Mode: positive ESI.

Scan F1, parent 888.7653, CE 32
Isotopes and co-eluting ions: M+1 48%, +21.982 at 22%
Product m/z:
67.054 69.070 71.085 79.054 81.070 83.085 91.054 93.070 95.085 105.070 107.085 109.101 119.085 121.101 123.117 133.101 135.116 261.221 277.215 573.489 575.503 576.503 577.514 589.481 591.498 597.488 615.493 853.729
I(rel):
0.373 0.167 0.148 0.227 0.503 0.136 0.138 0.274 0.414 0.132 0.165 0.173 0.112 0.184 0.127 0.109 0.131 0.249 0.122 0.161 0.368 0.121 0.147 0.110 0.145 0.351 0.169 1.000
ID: Tentative composition C55H102NO7+. tR 565 s.
Peak formulas, by exact mass: 853.729 C55H97O6+ (loss of H2O + NH3); 591.498 C37H67O5+; 589.481 C37H65O5+; 577.514 C37H69O4+; 575.503 C37H67O4+; 573.489 C37H65O4+; 277.215 C18H29O2+; 261.221 C18H29O+; 135.116 C10H15+; 133.101 C10H13+; 119.085 C9H11+; 109.101 C8H13+; 107.085 C8H11+; 105.070 C8H9+; 95.085 C7H11+; 93.070 C7H9+; 91.054 C7H7+; 83.085 C6H11+; 81.070 C6H9+; 79.054 C6H7+; 71.085 C5H11+; 69.070 C5H9+; 67.054 C5H7+

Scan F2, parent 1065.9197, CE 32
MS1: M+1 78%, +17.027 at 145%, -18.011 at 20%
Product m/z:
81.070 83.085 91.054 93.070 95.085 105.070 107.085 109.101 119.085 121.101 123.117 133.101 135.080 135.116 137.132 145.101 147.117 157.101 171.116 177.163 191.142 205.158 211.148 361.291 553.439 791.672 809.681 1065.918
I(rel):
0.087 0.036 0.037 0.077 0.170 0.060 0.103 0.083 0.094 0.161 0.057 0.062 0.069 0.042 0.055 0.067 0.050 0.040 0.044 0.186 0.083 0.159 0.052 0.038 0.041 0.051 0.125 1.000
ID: By mass alone: 171.116 C13H15+, 157.101 C12H13+, 147.117 C11H15+, 145.101 C11H13+, 137.132 C10H17+, 135.116 C10H15+, 133.101 C10H13+, 119.085 C9H11+, 109.101 C8H13+, 107.085 C8H11+, 105.070 C8H9+, 95.085 C7H11+, 93.070 C7H9+, 91.054 C7H7+, 83.085 C6H11+, 81.070 C6H9+. Commonly read as 91.054 (benzyl or tropylium), though other structures fit. tR 621 s.

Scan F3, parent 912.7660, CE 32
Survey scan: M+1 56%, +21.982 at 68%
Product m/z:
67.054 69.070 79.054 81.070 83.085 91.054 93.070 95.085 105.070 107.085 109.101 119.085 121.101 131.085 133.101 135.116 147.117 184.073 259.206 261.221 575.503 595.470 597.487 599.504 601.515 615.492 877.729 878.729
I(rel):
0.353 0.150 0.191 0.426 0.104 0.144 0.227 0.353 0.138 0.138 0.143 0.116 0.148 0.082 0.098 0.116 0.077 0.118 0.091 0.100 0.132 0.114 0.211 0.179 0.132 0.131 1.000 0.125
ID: C57H102NO7+; most likely C57H98O7 as [M+NH4]+. No structure assigned. Likely class: Glycerolipids. (p = 0.92). tR 556 s.
Peak formulas, by exact mass: 878.729 C57H98O6+•; 877.729 C57H97O6+ (loss of H2O + NH3); 601.515 C39H69O4+; 599.504 C39H67O4+; 597.487 C39H65O4+; 595.470 C39H63O4+; 575.503 C37H67O4+; 261.221 C18H29O+; 259.206 C18H27O+; 184.073 C9H12O4+•; 147.117 C11H15+; 135.116 C10H15+; 133.101 C10H13+; 131.085 C10H11+; 119.085 C9H11+; 109.101 C8H13+; 107.085 C8H11+; 105.070 C8H9+; 95.085 C7H11+; 93.070 C7H9+; 91.054 C7H7+; 83.085 C6H11+; 81.070 C6H9+; 79.054 C6H7+; 69.070 C5H9+; 67.054 C5H7+

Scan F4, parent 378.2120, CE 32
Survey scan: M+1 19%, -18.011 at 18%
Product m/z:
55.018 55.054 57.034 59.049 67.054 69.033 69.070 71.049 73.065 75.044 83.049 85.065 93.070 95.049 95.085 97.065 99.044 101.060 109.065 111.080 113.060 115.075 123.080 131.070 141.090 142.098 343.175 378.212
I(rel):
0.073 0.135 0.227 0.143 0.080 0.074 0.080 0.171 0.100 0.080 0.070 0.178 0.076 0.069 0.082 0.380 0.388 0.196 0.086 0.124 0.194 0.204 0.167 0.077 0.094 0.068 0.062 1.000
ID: Tentative composition C17H32NO8+. (p = 0.81). tR 623 s.
Peak formulas, by exact mass: 378.212 C17H32NO8+ (precursor); 343.175 C17H27O7+ (loss of H2O + NH3); 141.090 C8H13O2+; 131.070 C6H11O3+; 115.075 C6H11O2+; 113.060 C6H9O2+; 111.080 C7H11O+; 109.065 C7H9O+; 101.060 C5H9O2+; 99.044 C5H7O2+; 97.065 C6H9O+; 95.085 C7H11+; 95.049 C6H7O+; 93.070 C7H9+; 85.065 C5H9O+; 83.049 C5H7O+; 75.044 C3H7O2+; 73.065 C4H9O+; 71.049 C4H7O+; 69.070 C5H9+; 69.033 C4H5O+; 67.054 C5H7+; 59.049 C3H7O+; 57.034 C3H5O+; 55.054 C4H7+; 55.018 C3H3O+

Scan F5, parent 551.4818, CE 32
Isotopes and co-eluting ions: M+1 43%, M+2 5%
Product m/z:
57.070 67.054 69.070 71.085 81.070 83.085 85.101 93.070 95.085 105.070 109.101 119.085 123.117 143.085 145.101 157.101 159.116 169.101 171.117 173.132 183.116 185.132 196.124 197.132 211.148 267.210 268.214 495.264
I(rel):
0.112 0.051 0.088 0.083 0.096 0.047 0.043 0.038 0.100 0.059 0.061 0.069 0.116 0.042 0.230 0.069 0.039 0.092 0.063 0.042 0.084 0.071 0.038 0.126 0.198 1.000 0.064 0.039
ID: Tentative composition C38H63O2+. (p = 0.55). tR 545 s.
Peak formulas, by exact mass: 267.210 C20H27+; 211.148 C16H19+; 197.132 C15H17+; 185.132 C14H17+; 183.116 C14H15+; 173.132 C13H17+; 171.117 C13H15+; 169.101 C13H13+; 157.101 C12H13+; 145.101 C11H13+; 143.085 C11H11+; 119.085 C9H11+; 109.101 C8H13+; 105.070 C8H9+; 95.085 C7H11+; 85.101 C6H13+; 83.085 C6H11+; 81.070 C6H9+; 71.085 C5H11+; 69.070 C5H9+; 67.054 C5H7+; 57.070 C4H9+
Candidates for C38H62O2 [M+H]+, with the chance of each: 18% CCCCCCCCCCCCCCCCCC(=O)OCC=C(C)C=CC=C(C)C=CC1=C(C)C=CCC1(C)C (in silico); 82% other

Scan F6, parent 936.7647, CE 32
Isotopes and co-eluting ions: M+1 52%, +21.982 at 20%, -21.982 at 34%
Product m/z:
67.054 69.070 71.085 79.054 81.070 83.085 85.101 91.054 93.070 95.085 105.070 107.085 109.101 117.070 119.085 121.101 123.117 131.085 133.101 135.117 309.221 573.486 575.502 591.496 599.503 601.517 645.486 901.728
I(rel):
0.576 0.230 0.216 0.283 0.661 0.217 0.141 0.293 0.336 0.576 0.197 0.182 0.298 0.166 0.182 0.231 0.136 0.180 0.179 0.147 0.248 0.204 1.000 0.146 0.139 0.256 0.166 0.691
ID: Tentative composition C59H102NO7+. tR 556 s.
Peak formulas, by exact mass: 901.728 C59H97O6+ (loss of H2O + NH3); 601.517 C39H69O4+; 599.503 C39H67O4+; 591.496 C37H67O5+; 575.502 C37H67O4+; 573.486 C37H65O4+; 309.221 C22H29O+; 135.117 C10H15+; 133.101 C10H13+; 131.085 C10H11+; 119.085 C9H11+; 117.070 C9H9+; 109.101 C8H13+; 107.085 C8H11+; 105.070 C8H9+; 95.085 C7H11+; 93.070 C7H9+; 91.054 C7H7+; 85.101 C6H13+; 83.085 C6H11+; 81.070 C6H9+; 79.054 C6H7+; 71.085 C5H11+; 69.070 C5H9+; 67.054 C5H7+

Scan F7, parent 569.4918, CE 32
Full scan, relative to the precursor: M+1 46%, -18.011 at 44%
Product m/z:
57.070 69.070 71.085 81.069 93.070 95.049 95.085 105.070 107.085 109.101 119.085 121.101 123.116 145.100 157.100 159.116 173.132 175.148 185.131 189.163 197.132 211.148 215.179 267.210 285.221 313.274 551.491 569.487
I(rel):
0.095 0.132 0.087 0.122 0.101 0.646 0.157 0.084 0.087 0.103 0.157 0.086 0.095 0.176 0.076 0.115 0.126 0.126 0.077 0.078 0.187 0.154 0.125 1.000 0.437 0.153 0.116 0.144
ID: Tentative composition C38H65O3+. (p = 0.86). tR 553 s.
Peak formulas, by exact mass: 569.487 C38H65O3+ (precursor); 313.274 C19H37O3+; 285.221 C20H29O+; 267.210 C20H27+; 215.179 C16H23+; 211.148 C16H19+; 197.132 C15H17+; 189.163 C14H21+; 185.131 C14H17+; 175.148 C13H19+; 173.132 C13H17+; 159.116 C12H15+; 157.100 C12H13+; 145.100 C11H13+; 119.085 C9H11+; 109.101 C8H13+; 107.085 C8H11+; 105.070 C8H9+; 95.085 C7H11+; 95.049 C6H7O+; 93.070 C7H9+; 81.069 C6H9+; 71.085 C5H11+; 69.070 C5H9+; 57.070 C4H9+

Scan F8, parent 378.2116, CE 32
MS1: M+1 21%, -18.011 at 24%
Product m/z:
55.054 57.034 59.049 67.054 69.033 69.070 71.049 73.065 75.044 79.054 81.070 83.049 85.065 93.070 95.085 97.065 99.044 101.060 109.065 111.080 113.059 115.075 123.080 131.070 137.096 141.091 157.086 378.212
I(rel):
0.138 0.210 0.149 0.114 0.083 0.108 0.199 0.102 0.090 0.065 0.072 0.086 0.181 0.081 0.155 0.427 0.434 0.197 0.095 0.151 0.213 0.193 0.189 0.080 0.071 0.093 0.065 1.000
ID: Tentative composition C17H32NO8+. (p = 0.63). tR 614 s.
Peak formulas, by exact mass: 378.212 C17H32NO8+ (precursor); 157.086 C8H13O3+; 141.091 C8H13O2+; 137.096 C9H13O+; 131.070 C6H11O3+; 115.075 C6H11O2+; 113.059 C6H9O2+; 111.080 C7H11O+; 109.065 C7H9O+; 101.060 C5H9O2+; 99.044 C5H7O2+; 97.065 C6H9O+; 95.085 C7H11+; 93.070 C7H9+; 85.065 C5H9O+; 83.049 C5H7O+; 81.070 C6H9+; 79.054 C6H7+; 75.044 C3H7O2+; 73.065 C4H9O+; 71.049 C4H7O+; 69.070 C5H9+; 69.033 C4H5O+; 67.054 C5H7+; 59.049 C3H7O+; 57.034 C3H5O+; 55.054 C4H7+

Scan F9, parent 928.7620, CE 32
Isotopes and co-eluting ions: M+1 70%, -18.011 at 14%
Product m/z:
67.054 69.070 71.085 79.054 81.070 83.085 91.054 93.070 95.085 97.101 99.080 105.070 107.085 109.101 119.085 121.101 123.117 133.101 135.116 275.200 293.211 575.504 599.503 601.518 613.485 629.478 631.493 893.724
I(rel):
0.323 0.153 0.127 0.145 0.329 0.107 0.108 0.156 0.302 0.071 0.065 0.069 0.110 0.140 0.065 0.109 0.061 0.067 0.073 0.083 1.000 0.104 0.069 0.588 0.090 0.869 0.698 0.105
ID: Tentative composition C57H102NO8+. tR 552 s.
Peak formulas, by exact mass: 893.724 C57H97O7+ (loss of H2O + NH3); 631.493 C39H67O6+; 629.478 C39H65O6+; 613.485 C39H65O5+; 601.518 C39H69O4+; 599.503 C39H67O4+; 575.504 C37H67O4+; 293.211 C18H29O3+; 275.200 C18H27O2+; 135.116 C10H15+; 133.101 C10H13+; 119.085 C9H11+; 109.101 C8H13+; 107.085 C8H11+; 105.070 C8H9+; 99.080 C6H11O+; 97.101 C7H13+; 95.085 C7H11+; 93.070 C7H9+; 91.054 C7H7+; 83.085 C6H11+; 81.070 C6H9+; 79.054 C6H7+; 71.085 C5H11+; 69.070 C5H9+; 67.054 C5H7+

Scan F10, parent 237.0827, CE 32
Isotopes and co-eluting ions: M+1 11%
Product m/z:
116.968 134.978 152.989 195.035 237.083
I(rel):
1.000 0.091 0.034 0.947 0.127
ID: Probably not a sample metabolite as such: calcium adduct ion, CaC8H21O3S+. (p = 0.93). tR 617 s.

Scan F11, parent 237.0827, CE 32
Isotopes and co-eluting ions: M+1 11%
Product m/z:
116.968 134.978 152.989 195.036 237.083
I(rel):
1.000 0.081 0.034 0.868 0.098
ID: Probably not a sample metabolite as such: calcium adduct ion, CaC8H21O3S+. (p = 0.93). tR 599 s.

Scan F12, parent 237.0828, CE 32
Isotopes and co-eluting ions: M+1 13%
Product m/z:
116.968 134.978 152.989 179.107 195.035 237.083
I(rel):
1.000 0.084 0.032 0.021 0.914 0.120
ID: Probably not a sample metabolite as such: calcium adduct ion, CaC8H21O3S+. (p = 0.93). tR 608 s.

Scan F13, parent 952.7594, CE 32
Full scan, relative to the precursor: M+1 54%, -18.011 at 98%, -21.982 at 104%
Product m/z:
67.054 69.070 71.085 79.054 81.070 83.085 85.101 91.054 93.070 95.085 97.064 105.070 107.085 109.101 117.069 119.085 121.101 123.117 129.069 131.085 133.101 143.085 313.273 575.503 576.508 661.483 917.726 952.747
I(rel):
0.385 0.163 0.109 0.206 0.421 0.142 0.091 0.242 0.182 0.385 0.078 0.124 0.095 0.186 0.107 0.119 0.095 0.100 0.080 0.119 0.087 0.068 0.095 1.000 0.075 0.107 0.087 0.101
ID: Tentative composition C57H103NNaO8+. Another ion of the same compound would help confirm this. (p = 0.87). tR 557 s.
Peak formulas, by exact mass: 952.747 C57H103NNaO8+ (precursor); 313.273 C19H37O3+; 143.085 C11H11+; 133.101 C10H13+; 131.085 C10H11+; 129.069 C10H9+; 119.085 C9H11+; 117.069 C9H9+; 109.101 C8H13+; 107.085 C8H11+; 105.070 C8H9+; 97.064 C6H9O+; 95.085 C7H11+; 93.070 C7H9+; 91.054 C7H7+; 85.101 C6H13+; 83.085 C6H11+; 81.070 C6H9+; 79.054 C6H7+; 71.085 C5H11+; 69.070 C5H9+; 67.054 C5H7+

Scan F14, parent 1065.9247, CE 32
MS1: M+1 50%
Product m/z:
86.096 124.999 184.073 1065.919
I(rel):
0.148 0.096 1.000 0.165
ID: [M+H]+ of C64H125N2O7P; a weak lead is CCCCCCCCC=CCCCCCCCCCCCCCC(=O)NC(COP(=O)(O)OCC[N+](C)(C)C)C(C=CCCCCCCCCCCCC)OC(=O)CCCCCCCCCCCCCCCCC or something close to it. (p = 0.51). tR 602 s.
Peak formulas, by exact mass: 1065.919 C64H126N2O7P+ (precursor); 184.073 C5H15NO4P+; 124.999 C2H6O4P+; 86.096 C5H12N+

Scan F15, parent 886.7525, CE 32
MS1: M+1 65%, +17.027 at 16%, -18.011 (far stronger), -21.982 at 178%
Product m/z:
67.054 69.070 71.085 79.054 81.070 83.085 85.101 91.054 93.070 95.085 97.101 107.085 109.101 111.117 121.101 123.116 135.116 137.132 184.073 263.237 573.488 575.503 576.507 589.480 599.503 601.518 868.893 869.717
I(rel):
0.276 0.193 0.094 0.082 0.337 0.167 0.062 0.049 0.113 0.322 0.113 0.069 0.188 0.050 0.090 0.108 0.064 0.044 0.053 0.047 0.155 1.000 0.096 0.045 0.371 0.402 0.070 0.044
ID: C55H100NO7+; most likely C55H96O7 as [M+NH4]+. No structure assigned. Likely class: Glycerolipids. (p = 0.94). tR 582 s.
Peak formulas, by exact mass: 869.717 C55H97O7+ (loss of NH3); 601.518 C39H69O4+; 599.503 C39H67O4+; 589.480 C37H65O5+; 575.503 C37H67O4+; 573.488 C37H65O4+; 263.237 C18H31O+; 137.132 C10H17+; 135.116 C10H15+; 111.117 C8H15+; 109.101 C8H13+; 107.085 C8H11+; 97.101 C7H13+; 95.085 C7H11+; 93.070 C7H9+; 91.054 C7H7+; 85.101 C6H13+; 83.085 C6H11+; 81.070 C6H9+; 79.054 C6H7+; 71.085 C5H11+; 69.070 C5H9+; 67.054 C5H7+

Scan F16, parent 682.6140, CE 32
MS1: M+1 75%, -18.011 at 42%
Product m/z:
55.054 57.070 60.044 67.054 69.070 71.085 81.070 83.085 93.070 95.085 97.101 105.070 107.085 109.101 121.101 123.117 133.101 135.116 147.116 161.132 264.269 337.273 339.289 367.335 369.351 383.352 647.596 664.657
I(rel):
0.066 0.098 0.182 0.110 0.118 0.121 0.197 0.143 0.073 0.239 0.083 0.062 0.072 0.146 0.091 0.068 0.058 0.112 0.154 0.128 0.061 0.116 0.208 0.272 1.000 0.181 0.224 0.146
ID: Tentative composition C45H80NO3+. This spectrum alone may not be enough to confirm it. (p = 0.52). tR 574 s.
Peak formulas, by exact mass: 647.596 C45H77NO+•; 383.352 C24H47O3+; 369.351 C27H45+; 367.335 C27H43+; 339.289 C21H39O3+; 337.273 C21H37O3+; 264.269 C18H34N+; 161.132 C12H17+; 147.116 C11H15+; 135.116 C10H15+; 133.101 C10H13+; 109.101 C8H13+; 107.085 C8H11+; 105.070 C8H9+; 97.101 C7H13+; 95.085 C7H11+; 93.070 C7H9+; 83.085 C6H11+; 81.070 C6H9+; 71.085 C5H11+; 69.070 C5H9+; 67.054 C5H7+; 57.070 C4H9+; 55.054 C4H7+

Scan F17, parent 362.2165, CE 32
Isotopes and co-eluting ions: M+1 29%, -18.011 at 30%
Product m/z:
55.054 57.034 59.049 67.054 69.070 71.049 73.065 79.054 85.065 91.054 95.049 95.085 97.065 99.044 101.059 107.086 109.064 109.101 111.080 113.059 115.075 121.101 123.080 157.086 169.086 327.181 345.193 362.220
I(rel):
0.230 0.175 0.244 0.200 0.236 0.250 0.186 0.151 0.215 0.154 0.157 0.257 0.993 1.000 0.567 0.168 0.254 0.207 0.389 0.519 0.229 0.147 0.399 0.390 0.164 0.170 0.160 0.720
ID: Ranked ion formulas (unconfirmed): C17H32NO7+, score 0.89. The first would be C17H28O7 as [M+NH4]+. Under C17H32NO7+: fragments: 327.181 C17H27O6+, 169.086 C9H13O3+, 157.086 C8H13O3+, 115.075 C6H11O2+, 113.059 C6H9O2+, 111.080 C7H11O+, 109.101 C8H13+, 109.064 C7H9O+, 107.086 C8H11+, 101.059 C5H9O2+, 99.044 C5H7O2+, 97.065 C6H9O+, 95.085 C7H11+, 95.049 C6H7O+, 91.054 C7H7+, 85.065 C5H9O+, 79.054 C6H7+, 73.065 C4H9O+, 71.049 C4H7O+, 69.070 C5H9+, 67.054 C5H7+, 59.049 C3H7O+, 57.034 C3H5O+, 55.054 C4H7+. tR 609 s.

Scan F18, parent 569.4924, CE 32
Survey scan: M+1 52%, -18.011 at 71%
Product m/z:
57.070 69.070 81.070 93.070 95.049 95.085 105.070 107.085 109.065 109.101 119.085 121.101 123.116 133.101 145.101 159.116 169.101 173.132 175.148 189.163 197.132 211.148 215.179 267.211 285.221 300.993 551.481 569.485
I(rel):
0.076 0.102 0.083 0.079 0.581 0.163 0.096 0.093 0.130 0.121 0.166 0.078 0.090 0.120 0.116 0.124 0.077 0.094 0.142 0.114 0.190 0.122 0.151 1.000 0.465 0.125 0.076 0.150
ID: Tentative composition C38H65O3+. (p = 0.86). tR 597 s.
Peak formulas, by exact mass: 551.481 C38H63O2+ (loss of H2O); 285.221 C20H29O+; 267.211 C20H27+; 215.179 C16H23+; 211.148 C16H19+; 197.132 C15H17+; 189.163 C14H21+; 175.148 C13H19+; 173.132 C13H17+; 169.101 C13H13+; 159.116 C12H15+; 145.101 C11H13+; 133.101 C10H13+; 119.085 C9H11+; 109.101 C8H13+; 109.065 C7H9O+; 107.085 C8H11+; 105.070 C8H9+; 95.085 C7H11+; 95.049 C6H7O+; 93.070 C7H9+; 81.070 C6H9+; 69.070 C5H9+; 57.070 C4H9+

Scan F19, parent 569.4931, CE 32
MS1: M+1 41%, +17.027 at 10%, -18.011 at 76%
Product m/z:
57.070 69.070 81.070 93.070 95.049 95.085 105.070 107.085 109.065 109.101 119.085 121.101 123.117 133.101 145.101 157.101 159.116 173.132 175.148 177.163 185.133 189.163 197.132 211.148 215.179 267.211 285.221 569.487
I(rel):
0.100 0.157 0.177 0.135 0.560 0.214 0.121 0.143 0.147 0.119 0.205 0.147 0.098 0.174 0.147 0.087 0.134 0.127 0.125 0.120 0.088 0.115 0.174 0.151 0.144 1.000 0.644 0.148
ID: Tentative composition C38H65O3+. (p = 0.86). tR 544 s.
Peak formulas, by exact mass: 569.487 C38H65O3+ (precursor); 285.221 C20H29O+; 267.211 C20H27+; 215.179 C16H23+; 211.148 C16H19+; 197.132 C15H17+; 189.163 C14H21+; 185.133 C14H17+; 177.163 C13H21+; 175.148 C13H19+; 173.132 C13H17+; 159.116 C12H15+; 157.101 C12H13+; 145.101 C11H13+; 133.101 C10H13+; 119.085 C9H11+; 109.101 C8H13+; 109.065 C7H9O+; 107.085 C8H11+; 105.070 C8H9+; 95.085 C7H11+; 95.049 C6H7O+; 93.070 C7H9+; 81.070 C6H9+; 69.070 C5H9+; 57.070 C4H9+

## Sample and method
Source: Mus musculus
MS platform: Thermo Q Exactive HF hybrid Orbitrap
Medium: standard chow diet
Material: liver
Project: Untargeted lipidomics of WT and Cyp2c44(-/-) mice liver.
